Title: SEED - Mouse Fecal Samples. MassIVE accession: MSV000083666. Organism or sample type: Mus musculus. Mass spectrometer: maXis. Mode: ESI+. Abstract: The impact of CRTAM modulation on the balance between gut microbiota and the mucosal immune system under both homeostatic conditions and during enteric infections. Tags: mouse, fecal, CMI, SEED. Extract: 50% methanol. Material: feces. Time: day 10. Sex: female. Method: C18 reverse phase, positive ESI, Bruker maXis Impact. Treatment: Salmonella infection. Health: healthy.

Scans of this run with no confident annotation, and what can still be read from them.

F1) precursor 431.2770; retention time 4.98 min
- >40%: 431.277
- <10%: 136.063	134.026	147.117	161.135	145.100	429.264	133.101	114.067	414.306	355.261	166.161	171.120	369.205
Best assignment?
Composition C24H40NaO5+; not identified further. This scan alone may not settle the call.

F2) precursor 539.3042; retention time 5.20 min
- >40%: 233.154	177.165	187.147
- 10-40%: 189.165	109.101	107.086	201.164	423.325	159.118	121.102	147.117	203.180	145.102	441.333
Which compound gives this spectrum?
Low-mass fragments fit 159.118 C12H15+, 147.117 C11H15+, 145.102 C11H13+, 121.102 C9H13+, 109.101 C8H13+, 107.086 C8H11+. No confident formula. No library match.

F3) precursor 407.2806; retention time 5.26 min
- >40%: 181.050 [C9H9O4+]	107.049 [C7H7O+]
- 10-40%: 287.092	195.065 [C10H11O4+]	139.039 [C7H7O3+]	163.040 [C9H7O3+]	335.237 [C24H31O+]	182.054	301.108
- <10%: 353.250 [C24H33O2+]	193.051	269.079	108.053	135.117 [C10H15+]
Identity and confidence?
Best ion formula, uncertain: C24H39O5+.

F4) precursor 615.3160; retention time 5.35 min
- >40%: 313.153 [C16H22N2NaO3+]	202.084	325.152
- 10-40%: 315.169 [C16H24N2NaO3+]	314.157	327.166
- <10%: 203.089	316.173	326.157	148.074 [C7H11NNaO+]	146.058 [C7H9NNaO+]	140.066	281.166 [C18H21N2O+]
Best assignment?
Tentatively Urobilinogen, CCC1=C(C)C(Cc2[nH]c(Cc3[nH]c(CC4NC(=O)C(C)=C4CC)c(C)c3CCC(=O)O)c(CCC(=O)O)c2C)NC1=O (C33H44N4O6, [M+Na]+). Likely class: Tetrapyrroles and derivatives.
Ranked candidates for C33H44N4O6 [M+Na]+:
Urobilinogen, CCC1=C(C)C(Cc2[nH]c(Cc3[nH]c(CC4NC(=O)C(C)=C4CC)c(C)c3CCC(=O)O)c(CCC(=O)O)c2C)NC1=O (0.56)
CCC1=C(C)C(Cc2[nH]c(Cc3[nH]c(CC4NC(=O)C(CC)=C4C)c(C)c3CCC(=O)O)c(CCC(=O)O)c2C)NC1=O (0.16)
not listed (0.28)

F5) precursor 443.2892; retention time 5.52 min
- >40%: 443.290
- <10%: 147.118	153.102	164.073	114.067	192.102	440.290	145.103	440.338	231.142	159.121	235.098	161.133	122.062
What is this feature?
Best ion formula, uncertain: C24H40N2NaO4+. This ion alone may not settle the call.

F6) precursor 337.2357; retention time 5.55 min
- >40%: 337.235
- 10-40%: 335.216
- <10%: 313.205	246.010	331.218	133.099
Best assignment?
Composition C18H34NaO4+; not identified further. This scan alone may not settle the call.

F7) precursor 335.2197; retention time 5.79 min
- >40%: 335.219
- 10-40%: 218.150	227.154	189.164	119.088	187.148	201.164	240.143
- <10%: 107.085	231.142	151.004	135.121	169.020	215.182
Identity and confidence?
No confident formula. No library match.

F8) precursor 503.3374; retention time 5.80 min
- >40%: 203.182
- 10-40%: 439.323 [C29H43O3+]	163.148 [C12H19+]	175.150 [C13H19+]	173.132	204.185	457.332 [C29H45O4+]	191.143	393.317 [C28H41O+]	189.167	411.327 [C28H43O2+]	161.134 [C12H17+]	95.086 [C7H11+]	177.166
Annotation?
Composition C30H47O6+; not identified further. Likely class: Prenol lipids.

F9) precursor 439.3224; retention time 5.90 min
- >40%: 299.259 [C18H35O3+]
- 10-40%: 177.163	95.086 [C7H11+]	133.101 [C10H13+]	300.261	135.117 [C10H15+]	203.179 [C15H23+]	161.132 [C12H17+]	189.165 [C14H21+]	121.102 [C9H13+]	107.086 [C8H11+]	123.118	109.102 [C8H13+]	149.133 [C11H17+]
Annotation?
Best ion formula, uncertain: C29H43O3+.

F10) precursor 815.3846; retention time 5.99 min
- >40%: 815.383 [C41H60NaO15+ precursor]
- 10-40%: 377.033 [C11H14NaO13+]	361.040 [C11H14NaO12+]	359.022
- <10%: 315.032	203.015	695.376	201.002	379.046 [C20H11O8+]	378.034	257.025	362.046	99.007 [C4H3O3+]	297.020
What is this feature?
[M+Na]+ of C41H60O15; a weak lead is Betavulgaroside II, CC1(C)CCC2(C(=O)O)CCC3(C)C(=CCC4C5(C)CCC(OC6OC(C(=O)O)C7OC(O)(C(=O)O)C(OCC(=O)O)OC7C6O)C(C)(C)C5CCC43C)C2C1 or something close to it.
Ranked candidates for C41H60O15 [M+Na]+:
Betavulgaroside II, CC1(C)CCC2(C(=O)O)CCC3(C)C(=CCC4C5(C)CCC(OC6OC(C(=O)O)C7OC(O)(C(=O)O)C(OCC(=O)O)OC7C6O)C(C)(C)C5CCC43C)C2C1 (0.55)
not listed (0.45)

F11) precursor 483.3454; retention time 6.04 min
- >40%: 483.345 [C29H48NaO4+ precursor]
- 10-40%: 299.259 [C18H35O3+]	423.192
- <10%: 481.328	155.012	88.039	312.255	441.334 [C27H46NaO3+]	173.018	189.166	216.986	123.118 [C9H15+]	167.981	409.339
What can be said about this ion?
Ion C29H48NaO4+, likely [M+Na]+ of C29H48O4; structure open. This ion alone may not settle the call.

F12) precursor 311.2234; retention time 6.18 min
- >40%: 293.212 [C18H29O3+]
- 10-40%: 294.216	105.069 [C8H9+]
- <10%: 107.086 [C8H11+]	275.204	119.084	165.127 [C11H17O+]	133.101 [C10H13+]	93.072	81.072	145.100	79.055 [C6H7+]	83.086 [C6H11+]	97.101 [C7H13+]
Identity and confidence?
Ion C18H31O4+, likely [M+H]+ of C18H30O4; structure open.

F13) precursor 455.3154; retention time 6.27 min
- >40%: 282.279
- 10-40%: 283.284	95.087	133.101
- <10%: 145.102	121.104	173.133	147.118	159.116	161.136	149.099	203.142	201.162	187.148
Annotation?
Best ion formula, uncertain: C29H43O4+. This ion alone may not settle the call. Some main peaks are unassigned, so the spectrum may be mixed.

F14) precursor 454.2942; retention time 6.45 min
- >40%: 135.118 [C10H15+]	95.086 [C7H11+]	161.133 [C12H17+]	109.102 [C8H13+]	133.102 [C10H13+]	175.149 [C13H19+]	149.133 [C11H17+]	107.086 [C8H11+]	189.164 [C14H21+]	147.118 [C11H15+]	163.148 [C12H19+]	121.102 [C9H13+]	159.118 [C12H15+]	203.180 [C15H23+]
Identity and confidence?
Likely the lipid LPE 16:0 (C21H44NO7P, [M+H]+). This scan alone may not settle the call.

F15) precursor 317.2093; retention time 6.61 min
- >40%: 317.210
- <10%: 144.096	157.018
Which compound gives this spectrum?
Best ion formula, uncertain: C18H30NaO3+. This scan alone may not settle the call.

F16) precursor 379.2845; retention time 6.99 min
- >40%: 123.044 [C7H7O2+]
- 10-40%: 361.271	124.049
- <10%: 137.060 [C8H9O2+]	333.277
What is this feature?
Ion C23H39O4+, likely [M+H]+ of C23H38O4; structure open.
Ranked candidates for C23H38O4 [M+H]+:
17-(3,5-dihydroxyphenyl)heptadecanoic acid, O=C(O)CCCCCCCCCCCCCCCCc1cc(O)cc(O)c1 (in silico) (0.13)
CC(CCCCCCCCCCCCCCc1cc(O)cc(O)c1)C(=O)O (in silico) (0.03)
not listed (0.84)

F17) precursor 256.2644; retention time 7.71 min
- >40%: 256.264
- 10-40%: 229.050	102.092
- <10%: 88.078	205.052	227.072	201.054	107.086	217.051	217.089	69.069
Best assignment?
Best ion formula, uncertain: C16H34NO+.

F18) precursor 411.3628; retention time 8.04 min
- >40%: 109.102 [C8H13+]	175.148	161.134 [C12H17+]	133.101 [C10H13+]	203.179 [C15H23+]	149.134 [C11H17+]	95.086 [C7H11+]	191.179 [C14H23+]	147.117 [C11H15+]	189.164 [C14H21+]	121.101 [C9H13+]	119.087 [C9H11+]	135.117 [C10H15+]	163.148
Identity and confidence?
Ion C29H47O+, likely [M+H]+ of C29H46O; structure open. Likely class: Prenol lipids.
Ranked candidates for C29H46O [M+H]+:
CC1(C)CCC2CCC3(C)C(=CCC4C5(C)CCC(=O)C(C)(C)C5CCC43C)C2C1 (0.29)
CC1CCC2(C)CCC3(C)C(=CCC4C5(C)CCC(=O)C(C)C5CCC43C)C2C1C (0.03)
not listed (0.68)

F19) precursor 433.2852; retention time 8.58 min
- >40%: 216.139 [C14H18NO+]	375.207 [C24H27N2O2+]	433.286 [C28H37N2O2+ precursor]	231.150 [C14H19N2O+]	377.223 [C24H29N2O2+]	188.106
- 10-40%: 376.215 [C24H28N2O2+•]	416.258	203.118 [C12H15N2O+]	217.141	232.152	90.976	417.259	418.262 [C27H34N2O2+•]
Annotation?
Likely CCOc1ccc2c(c1)C(C)=CC(C)(C)N2c1cc(OCC)cc2c1NC(C)(C)C=C2C (C28H36N2O2, [M+H]+). Likely class: Quinolines and derivatives.
Ranked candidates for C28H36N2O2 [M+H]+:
CCOc1ccc2c(c1)C(C)=CC(C)(C)N2c1cc(OCC)cc2c1NC(C)(C)C=C2C (0.71)
not listed (0.29)

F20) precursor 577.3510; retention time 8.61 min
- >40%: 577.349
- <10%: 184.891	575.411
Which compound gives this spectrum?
Composition C34H50NaO6+; not identified further. This ion alone may not settle the call.

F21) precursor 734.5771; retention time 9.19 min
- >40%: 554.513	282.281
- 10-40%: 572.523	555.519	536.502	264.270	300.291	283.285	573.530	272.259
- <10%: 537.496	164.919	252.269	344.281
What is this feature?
Composition C40H80NO10+; not identified further. This scan alone may not settle the call.

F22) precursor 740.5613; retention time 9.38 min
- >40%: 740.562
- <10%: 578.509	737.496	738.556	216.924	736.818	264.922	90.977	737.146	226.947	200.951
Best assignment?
A weak lead: PC 34:2, C42H80NO8P, [M+H-H2O]+.

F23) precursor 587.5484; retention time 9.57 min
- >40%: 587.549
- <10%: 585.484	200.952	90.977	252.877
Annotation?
Composition C36H72N2NaO2+; not identified further. This ion alone may not settle the call.

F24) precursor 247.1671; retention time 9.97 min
- >40%: 124.088 [C6H10N3+]
- 10-40%: 148.089	107.061 [C6H7N2+]
- <10%: 83.062 [C4H7N2+]	165.116	125.091	149.095
Identity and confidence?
Best ion formula, uncertain: C12H19N6+.

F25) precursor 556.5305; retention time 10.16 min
- >40%: 538.521 [C34H68NO3+]	284.296 [C18H38NO+]	266.285 [C18H36N+]
- 10-40%: 520.510 [C34H66NO2+]	539.524	226.952	216.924	285.300	553.645	254.249 [C16H32NO+]	267.289	158.965	90.979	326.307 [C20H40NO2+]
Which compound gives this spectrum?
A weak lead: Cer 34:0;O3, C34H69NO4, [M+H]+. This scan alone may not settle the call.

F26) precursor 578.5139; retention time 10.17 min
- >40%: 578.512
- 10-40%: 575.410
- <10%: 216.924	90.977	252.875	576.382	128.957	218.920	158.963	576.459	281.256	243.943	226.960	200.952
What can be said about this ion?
Likely inorganic or metal-containing ion.

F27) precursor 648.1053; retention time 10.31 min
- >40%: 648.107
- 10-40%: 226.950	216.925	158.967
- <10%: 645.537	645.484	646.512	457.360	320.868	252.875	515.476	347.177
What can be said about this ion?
Likely inorganic or metal-containing ion.

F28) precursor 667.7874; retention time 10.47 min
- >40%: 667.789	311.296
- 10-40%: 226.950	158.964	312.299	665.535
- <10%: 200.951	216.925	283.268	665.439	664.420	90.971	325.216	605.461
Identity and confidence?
Likely inorganic or metal-containing ion.

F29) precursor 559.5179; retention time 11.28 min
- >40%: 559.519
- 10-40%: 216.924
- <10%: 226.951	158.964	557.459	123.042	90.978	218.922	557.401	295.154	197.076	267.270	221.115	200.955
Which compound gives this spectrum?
Composition C34H68N2NaO2+; not identified further. This ion alone may not settle the call.
